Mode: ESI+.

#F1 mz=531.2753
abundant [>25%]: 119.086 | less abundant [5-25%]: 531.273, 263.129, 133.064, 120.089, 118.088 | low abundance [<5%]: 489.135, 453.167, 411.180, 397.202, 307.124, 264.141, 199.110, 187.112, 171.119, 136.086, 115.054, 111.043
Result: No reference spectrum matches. Formula: undetermined. Small ions: 119.086 C9H11+, 118.088 C5H12NO2+. tR 303 s.

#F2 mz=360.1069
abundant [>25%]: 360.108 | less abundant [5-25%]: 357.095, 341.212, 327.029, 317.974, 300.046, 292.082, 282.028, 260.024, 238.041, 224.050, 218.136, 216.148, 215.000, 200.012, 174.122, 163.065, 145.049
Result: Ion formula probably C16H19NNaO7+. Another ion of the same compound would help confirm this. tR 97 s.

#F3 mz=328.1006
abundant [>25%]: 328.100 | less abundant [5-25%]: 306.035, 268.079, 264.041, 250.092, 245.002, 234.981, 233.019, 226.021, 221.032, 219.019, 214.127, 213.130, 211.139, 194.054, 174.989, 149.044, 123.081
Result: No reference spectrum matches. Formula: undetermined. Mass differences fit C2H4O2 to 268.079. tR 45 s.

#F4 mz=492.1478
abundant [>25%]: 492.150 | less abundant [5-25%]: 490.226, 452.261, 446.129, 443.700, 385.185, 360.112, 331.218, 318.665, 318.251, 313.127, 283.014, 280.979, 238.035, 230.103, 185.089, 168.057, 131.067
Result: Ion formula probably C21H27NNaO11+. Another ion of the same compound would help confirm this. tR 131 s.

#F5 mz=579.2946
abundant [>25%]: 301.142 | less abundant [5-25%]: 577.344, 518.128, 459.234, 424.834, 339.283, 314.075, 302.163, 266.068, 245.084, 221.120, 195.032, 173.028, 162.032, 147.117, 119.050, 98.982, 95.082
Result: Ion formula probably C32H44NaO8+. Another ion of the same compound would help confirm this. tR 364 s.
Peak formulas, by exact mass: 147.117 C11H15+; 119.050 C8H7O+

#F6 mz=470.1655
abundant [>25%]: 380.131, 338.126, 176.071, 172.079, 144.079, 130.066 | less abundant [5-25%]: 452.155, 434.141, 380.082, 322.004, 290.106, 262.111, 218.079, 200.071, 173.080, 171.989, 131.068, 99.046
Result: Ion formula probably C21H28NO11+. tR 130 s.
Peak formulas, by exact mass: 452.155 C21H26NO10+; 338.126 C16H20NO7+; 200.071 C12H10NO2+; 176.071 C10H10NO2+; 130.066 C9H8N+
Ranked candidates for C21H27NO11 [M+H]+: O=C(O)Cc1cn(C2OCC(O)C(O)C2OC2OC(CO)C(O)C(O)C2O)c2ccccc12 (15%); O=C(Cc1c[nH]c2ccccc12)OC1C(O)C(O)C(OC2OCC(O)C(O)C2O)C(O)C1O (4%); O=C1OC(C(CO)OC2OC(CO)C(O)C(O)C2O)C(O)C1(O)Cc1c[nH]c2ccccc12 (4%); other (77%)

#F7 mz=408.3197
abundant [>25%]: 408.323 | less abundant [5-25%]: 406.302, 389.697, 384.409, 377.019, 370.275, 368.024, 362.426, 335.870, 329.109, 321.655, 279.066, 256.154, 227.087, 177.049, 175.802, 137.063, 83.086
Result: Ion formula probably C23H42N3O3+. This scan alone may not settle the call. tR 224 s.

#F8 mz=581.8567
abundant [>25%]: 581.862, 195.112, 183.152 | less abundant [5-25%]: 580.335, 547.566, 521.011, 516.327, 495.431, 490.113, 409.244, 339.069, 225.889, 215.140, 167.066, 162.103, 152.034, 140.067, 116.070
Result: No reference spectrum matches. Formula: undetermined. Small ions: 116.070 C5H10NO2+. tR 187 s.

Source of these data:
Organism: Homo sapiens
Mass spectrometer: impact
Sample: clinical group: healthy; material: feces; time: day 24; extract: ethanol-water (9:1); method: C18 reverse phase, ESI positive, Maxis Impact HD
Title: Malawi Legume Study
Repository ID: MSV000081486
